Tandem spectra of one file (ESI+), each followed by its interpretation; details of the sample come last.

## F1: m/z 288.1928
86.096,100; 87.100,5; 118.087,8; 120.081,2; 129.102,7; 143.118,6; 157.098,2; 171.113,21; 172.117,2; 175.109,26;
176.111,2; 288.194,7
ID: [M+H]+ of C13H25N3O4; a weak lead is Ile-Gly-Val, CCC(C)C(N)C(=O)NCC(=O)NC(C(=O)O)C(C)C or something close to it. Likely class: Polypeptides. It comes off at 2.2 min.
Ranked candidates for C13H25N3O4 [M+H]+: Ile-Gly-Val, CCC(C)C(N)C(=O)NCC(=O)NC(C(=O)O)C(C)C: 56%; Leu-Gly-Val, CC(C)CC(N)C(=O)NCC(=O)NC(C(=O)O)C(C)C: 6%; none of these: 38%
Assigned peaks: m/z 86.096 C5H12N+; m/z 118.087 C5H12NO2+ (loss of C8H14N2O2); m/z 129.102 C6H13N2O+ (loss of C7H13NO3); m/z 143.118 C7H15N2O+ (loss of C6H11NO3); m/z 171.113 C8H15N2O2+ (loss of C5H11NO2); m/z 175.109 C7H15N2O3+ (loss of C6H11NO); m/z 288.194 precursor

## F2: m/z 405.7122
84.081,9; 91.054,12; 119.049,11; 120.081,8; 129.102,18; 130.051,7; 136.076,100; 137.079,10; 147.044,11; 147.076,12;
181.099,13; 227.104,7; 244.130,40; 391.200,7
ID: By mass alone: 120.081 C8H10N+, 91.054 C7H7+, 84.081 C5H10N+. Formula: undetermined. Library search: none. It comes off at 2.3 min.

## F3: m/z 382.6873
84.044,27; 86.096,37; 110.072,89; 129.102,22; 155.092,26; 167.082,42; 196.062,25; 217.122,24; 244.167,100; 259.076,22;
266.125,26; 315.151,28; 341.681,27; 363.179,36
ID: By mass alone: 86.096 C5H12N+. Commonly read as 86.096 (leucine or isoleucine immonium), though other structures fit. Formula: undetermined. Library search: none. It comes off at 2.3 min.

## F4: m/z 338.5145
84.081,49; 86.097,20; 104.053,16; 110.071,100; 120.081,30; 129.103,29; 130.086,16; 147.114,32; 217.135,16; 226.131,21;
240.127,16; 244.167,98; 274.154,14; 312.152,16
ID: By mass alone: 129.103 C6H13N2O+, 86.097 C5H12N+, 84.081 C5H10N+. Commonly read as 86.097 (leucine or isoleucine immonium), 84.081 (lysine or pipecolate immonium), though other structures fit. Formula: undetermined. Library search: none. It comes off at 2.3 min.

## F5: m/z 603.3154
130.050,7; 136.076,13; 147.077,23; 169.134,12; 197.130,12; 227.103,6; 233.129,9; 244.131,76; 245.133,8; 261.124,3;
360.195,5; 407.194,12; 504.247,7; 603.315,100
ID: Likely CC(C)C(N)C(=O)N1CCCC1C(=O)NC(Cc1ccc(O)cc1)C(=O)N1CCCC1C(=O)NC(CCC(N)=O)C(=O)O or a close isomer (C29H42N6O8, [M+H]+). Likely class: Polypeptides. It comes off at 2.3 min.
Ranked candidates for C29H42N6O8 [M+H]+: CC(C)C(N)C(=O)N1CCCC1C(=O)NC(Cc1ccc(O)cc1)C(=O)N1CCCC1C(=O)NC(CCC(N)=O)C(=O)O: 78%; none of these: 22%
Assigned peaks: m/z 130.050 C5H8NO3+; m/z 136.076 C8H10NO+; m/z 147.077 C5H11N2O3+; m/z 169.134 C9H17N2O+; m/z 197.130 C10H17N2O2+; m/z 233.129 C13H17N2O2+; m/z 261.124 C14H17N2O3+; m/z 603.315 precursor

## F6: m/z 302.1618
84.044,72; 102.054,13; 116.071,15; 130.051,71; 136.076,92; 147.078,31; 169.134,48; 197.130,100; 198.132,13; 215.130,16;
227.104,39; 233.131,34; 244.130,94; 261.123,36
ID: By mass alone: 116.071 C5H10NO2+, 102.054 C4H8NO2+. Formula: undetermined. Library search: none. It comes off at 2.3 min.

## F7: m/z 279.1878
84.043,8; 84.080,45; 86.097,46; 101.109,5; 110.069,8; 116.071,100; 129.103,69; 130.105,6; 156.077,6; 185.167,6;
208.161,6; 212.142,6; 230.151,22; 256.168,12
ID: By mass alone: 116.071 C5H10NO2+, 86.097 C5H12N+, 84.080 C5H10N+. Commonly read as 86.097 (leucine or isoleucine immonium), 84.080 (lysine or pipecolate immonium), though other structures fit. Formula: undetermined. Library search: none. It comes off at 2.3 min.

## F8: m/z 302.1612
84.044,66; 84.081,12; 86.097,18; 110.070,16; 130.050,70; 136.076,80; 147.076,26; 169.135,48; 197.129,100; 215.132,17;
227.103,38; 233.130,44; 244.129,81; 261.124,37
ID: By mass alone: 169.135 C9H17N2O+, 86.097 C5H12N+, 84.081 C5H10N+, 84.044 C4H6NO+. Commonly read as 86.097 (leucine or isoleucine immonium), 84.044 (glutamate or glutamine fragment), though other structures fit. Ranked ion formulas (unconfirmed): C15H20N5O2+ 0.47. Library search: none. It comes off at 2.3 min.

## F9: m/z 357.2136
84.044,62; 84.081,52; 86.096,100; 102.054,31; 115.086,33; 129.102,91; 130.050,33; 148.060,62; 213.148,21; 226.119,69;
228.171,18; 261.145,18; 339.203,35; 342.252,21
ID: Ion C16H29N4O5+, likely [M+H]+ of C16H28N4O5; structure open. It comes off at 2.3 min.
Assigned peaks: m/z 84.044 C4H6NO+; m/z 84.081 C5H10N+; m/z 86.096 C5H12N+; m/z 102.054 C4H8NO2+; m/z 115.086 C5H11N2O+; m/z 129.102 C6H13N2O+; m/z 130.050 C5H8NO3+; m/z 148.060 C5H10NO4+; m/z 213.148 C12H21O3+ (loss of C4H8N4O2); m/z 226.119 C10H16N3O3+ (loss of C6H13NO2); m/z 261.145 C11H21N2O5+ (loss of C5H8N2); m/z 339.203 C16H27N4O4+ (loss of H2O)

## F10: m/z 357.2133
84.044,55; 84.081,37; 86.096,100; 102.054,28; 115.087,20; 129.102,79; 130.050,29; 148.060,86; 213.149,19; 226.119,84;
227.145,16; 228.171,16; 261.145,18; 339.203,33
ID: Ion C16H29N4O5+, likely [M+H]+ of C16H28N4O5; structure open. It comes off at 2.3 min.
Assigned peaks: m/z 84.044 C4H6NO+; m/z 84.081 C5H10N+; m/z 86.096 C5H12N+; m/z 102.054 C4H8NO2+; m/z 115.087 C5H11N2O+; m/z 129.102 C6H13N2O+; m/z 130.050 C5H8NO3+; m/z 148.060 C5H10NO4+; m/z 213.149 C12H21O3+ (loss of C4H8N4O2); m/z 226.119 C10H16N3O3+ (loss of C6H13NO2); m/z 228.171 C11H22N3O2+ (loss of C5H7NO3); m/z 261.145 C11H21N2O5+ (loss of C5H8N2); m/z 339.203 C16H27N4O4+ (loss of H2O)

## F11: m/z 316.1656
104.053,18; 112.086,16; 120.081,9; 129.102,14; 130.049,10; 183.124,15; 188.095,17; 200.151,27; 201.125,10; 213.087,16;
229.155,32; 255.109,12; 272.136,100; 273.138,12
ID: Ion formula probably C17H22N3O3+. This ion alone may not settle the call. It comes off at 2.3 min.
Assigned peaks: m/z 112.086 C5H10N3+; m/z 120.081 C8H10N+ (loss of C9H12N2O3); m/z 129.102 C6H13N2O+ (loss of C11H9NO2); m/z 130.049 C5H8NO3+ (loss of C12H14N2); m/z 201.125 C9H17N2O3+ (loss of C8H5N); m/z 272.136 C15H18N3O2+ (loss of C2H4O)

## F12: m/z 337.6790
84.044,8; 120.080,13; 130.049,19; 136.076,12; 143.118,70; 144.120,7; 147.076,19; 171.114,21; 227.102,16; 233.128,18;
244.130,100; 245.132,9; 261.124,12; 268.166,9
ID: By mass alone: 84.044 C4H6NO+. Formula: undetermined. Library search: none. It comes off at 2.4 min.

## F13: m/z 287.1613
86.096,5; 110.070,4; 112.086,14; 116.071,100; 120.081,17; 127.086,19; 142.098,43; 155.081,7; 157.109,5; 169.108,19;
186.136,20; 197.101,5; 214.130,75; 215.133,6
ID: By mass alone: 120.081 C8H10N+, 116.071 C5H10NO2+. Commonly read as 120.081 (phenylalanine immonium), though other structures fit. Formula: undetermined. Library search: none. It comes off at 2.4 min.

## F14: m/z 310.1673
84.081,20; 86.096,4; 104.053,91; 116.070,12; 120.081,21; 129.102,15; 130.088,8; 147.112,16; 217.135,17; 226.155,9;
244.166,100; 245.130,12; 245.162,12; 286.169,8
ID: Ion formula probably C16H24NO5+. May be an in-source fragment. It comes off at 2.4 min.

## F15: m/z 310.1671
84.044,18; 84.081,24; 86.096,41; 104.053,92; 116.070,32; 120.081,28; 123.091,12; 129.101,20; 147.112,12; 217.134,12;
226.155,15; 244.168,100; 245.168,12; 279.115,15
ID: Ion formula probably C16H24NO5+. May be an in-source fragment. It comes off at 2.4 min.

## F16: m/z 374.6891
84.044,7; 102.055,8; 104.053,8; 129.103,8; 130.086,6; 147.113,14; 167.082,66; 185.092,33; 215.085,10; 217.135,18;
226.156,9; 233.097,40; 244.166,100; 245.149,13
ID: By mass alone: 102.055 C4H8NO2+. Formula: undetermined. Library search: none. It comes off at 2.4 min.

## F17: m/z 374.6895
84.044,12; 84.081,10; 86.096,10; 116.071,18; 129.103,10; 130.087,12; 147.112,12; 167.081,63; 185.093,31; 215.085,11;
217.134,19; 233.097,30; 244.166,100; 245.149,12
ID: By mass alone: 130.087 C6H12NO2+, 116.071 C5H10NO2+, 86.096 C5H12N+, 84.081 C5H10N+. Formula: undetermined. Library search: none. It comes off at 2.5 min.

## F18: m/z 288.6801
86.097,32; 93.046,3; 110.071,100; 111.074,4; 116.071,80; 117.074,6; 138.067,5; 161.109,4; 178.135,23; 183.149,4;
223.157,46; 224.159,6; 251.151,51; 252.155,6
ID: By mass alone: 86.097 C5H12N+. Commonly read as 86.097 (leucine or isoleucine immonium), though other structures fit. Formula: undetermined. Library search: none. It comes off at 2.5 min.

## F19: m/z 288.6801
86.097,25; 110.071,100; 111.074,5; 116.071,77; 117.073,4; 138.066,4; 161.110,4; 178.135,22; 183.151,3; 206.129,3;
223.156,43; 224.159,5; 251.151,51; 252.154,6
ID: By mass alone: 86.097 C5H12N+. Commonly read as 86.097 (leucine or isoleucine immonium), though other structures fit. Formula: undetermined. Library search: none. It comes off at 2.5 min.

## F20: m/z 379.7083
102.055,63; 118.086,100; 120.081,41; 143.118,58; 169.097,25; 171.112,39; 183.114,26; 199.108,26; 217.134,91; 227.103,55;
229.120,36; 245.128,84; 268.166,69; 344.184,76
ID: By mass alone: 120.081 C8H10N+, 118.086 C5H12NO2+, 102.055 C4H8NO2+. Commonly read as 120.081 (phenylalanine immonium), though other structures fit. Formula: undetermined. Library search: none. It comes off at 2.7 min.

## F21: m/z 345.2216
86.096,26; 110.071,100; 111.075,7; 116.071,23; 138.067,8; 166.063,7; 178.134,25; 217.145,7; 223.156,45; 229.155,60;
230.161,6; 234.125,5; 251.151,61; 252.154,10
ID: Reads as magnesium adduct ion (MgC13H34N2O5Na+). It comes off at 2.7 min.

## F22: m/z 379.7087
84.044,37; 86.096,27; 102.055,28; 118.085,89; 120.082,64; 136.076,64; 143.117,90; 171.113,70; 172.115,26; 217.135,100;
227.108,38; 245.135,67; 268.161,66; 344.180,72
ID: By mass alone: 118.085 C5H12NO2+, 102.055 C4H8NO2+, 86.096 C5H12N+, 84.044 C4H6NO+. Commonly read as 86.096 (leucine or isoleucine immonium), 84.044 (glutamate or glutamine fragment), though other structures fit. Formula: undetermined. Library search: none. It comes off at 2.7 min.

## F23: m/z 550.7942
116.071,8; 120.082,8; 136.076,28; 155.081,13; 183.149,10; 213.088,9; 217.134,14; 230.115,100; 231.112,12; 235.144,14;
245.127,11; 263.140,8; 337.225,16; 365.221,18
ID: By mass alone: 116.071 C5H10NO2+. Formula: undetermined. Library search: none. It comes off at 2.8 min.

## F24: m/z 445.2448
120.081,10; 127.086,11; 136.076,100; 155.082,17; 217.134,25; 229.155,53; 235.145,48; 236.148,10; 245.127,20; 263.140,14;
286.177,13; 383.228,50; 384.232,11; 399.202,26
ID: Mass differences fit C2H6O to 399.202. By mass alone: 120.081 C8H10N+. Ranked ion formulas (unconfirmed): C23H33N4O5+ 0.11. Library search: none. It comes off at 2.8 min.

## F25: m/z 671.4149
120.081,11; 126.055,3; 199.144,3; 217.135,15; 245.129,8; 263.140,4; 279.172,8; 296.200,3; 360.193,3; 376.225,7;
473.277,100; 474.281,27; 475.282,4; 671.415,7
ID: [M+H]+ of C35H54N6O7; a weak lead is CC(C)CC(NC(=O)C(Cc1ccccc1)NC(=O)C1CCCN1C(=O)C1CCCN1C(=O)C(NC(=O)C(N)C(C)C)C(C)C)C(=O)O or something close to it. Likely class: Polypeptides. It comes off at 2.8 min.
Ranked candidates for C35H54N6O7 [M+H]+: CC(C)CC(NC(=O)C(Cc1ccccc1)NC(=O)C1CCCN1C(=O)C1CCCN1C(=O)C(NC(=O)C(N)C(C)C)C(C)C)C(=O)O: 58%; CCC(C)C(NC(=O)C(Cc1ccccc1)NC(=O)C1CCCN1C(=O)C1CCCN1C(=O)C(NC(=O)C(N)C(C)C)C(C)C)C(=O)O (in silico): 5%; none of these: 37%
Assigned peaks: m/z 120.081 C8H10N+; m/z 217.135 C13H17N2O+; m/z 245.129 C14H17N2O2+; m/z 473.277 C25H37N4O5+ (loss of C10H18N2O2); m/z 671.415 precursor

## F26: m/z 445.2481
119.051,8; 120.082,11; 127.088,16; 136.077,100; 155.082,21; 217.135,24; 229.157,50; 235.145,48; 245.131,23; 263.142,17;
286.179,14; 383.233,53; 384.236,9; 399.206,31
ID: Mass differences fit C2H6O to 399.206. By mass alone: 127.088 C6H11N2O+. Formula: undetermined. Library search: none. It comes off at 2.8 min.

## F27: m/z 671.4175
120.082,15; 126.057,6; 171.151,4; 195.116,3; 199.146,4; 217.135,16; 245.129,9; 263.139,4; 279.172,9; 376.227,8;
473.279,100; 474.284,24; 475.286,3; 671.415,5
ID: [M+H]+ of C35H54N6O7; a weak lead is CC(C)CC(NC(=O)C(Cc1ccccc1)NC(=O)C1CCCN1C(=O)C1CCCN1C(=O)C(NC(=O)C(N)C(C)C)C(C)C)C(=O)O or something close to it. Likely class: Polypeptides. It comes off at 2.8 min.
Ranked candidates for C35H54N6O7 [M+H]+: CC(C)CC(NC(=O)C(Cc1ccccc1)NC(=O)C1CCCN1C(=O)C1CCCN1C(=O)C(NC(=O)C(N)C(C)C)C(C)C)C(=O)O: 58%; CCC(C)C(NC(=O)C(Cc1ccccc1)NC(=O)C1CCCN1C(=O)C1CCCN1C(=O)C(NC(=O)C(N)C(C)C)C(C)C)C(=O)O (in silico): 5%; none of these: 37%
Assigned peaks: m/z 120.082 C8H10N+; m/z 217.135 C13H17N2O+; m/z 263.139 C14H19N2O3+; m/z 376.227 C25H30NO2+; m/z 473.279 C25H37N4O5+ (loss of C10H18N2O2); m/z 671.415 precursor

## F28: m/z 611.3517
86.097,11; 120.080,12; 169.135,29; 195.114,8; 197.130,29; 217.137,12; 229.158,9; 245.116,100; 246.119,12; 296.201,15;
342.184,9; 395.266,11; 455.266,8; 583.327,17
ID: By mass alone: 86.097 C5H12N+. Formula: undetermined. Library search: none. It comes off at 2.8 min.

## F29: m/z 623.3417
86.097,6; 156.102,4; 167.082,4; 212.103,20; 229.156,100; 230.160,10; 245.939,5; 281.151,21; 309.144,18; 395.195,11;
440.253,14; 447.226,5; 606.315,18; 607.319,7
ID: Ion C29H47N6O9+, likely [M+H]+ of C29H46N6O9; structure open. It comes off at 2.9 min.
Assigned peaks: m/z 86.097 C5H12N+; m/z 167.082 C8H11N2O2+; m/z 212.103 C9H14N3O3+; m/z 229.156 C11H21N2O3+; m/z 395.195 C18H27N4O6+; m/z 606.315 C29H44N5O9+ (loss of NH3)

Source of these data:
Species named by the depositors: Escherichia coli
Mass spectrometer: maXis 4G
Study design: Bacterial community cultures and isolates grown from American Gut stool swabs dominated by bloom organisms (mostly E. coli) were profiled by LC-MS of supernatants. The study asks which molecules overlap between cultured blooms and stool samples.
Extract: solid-phase extraction, methanol eluate
Medium: tryptic soy broth
Material: culture supernatant
Project: AMG Bloom Attack
Keywords: bacteria, cultures, bloom
Repository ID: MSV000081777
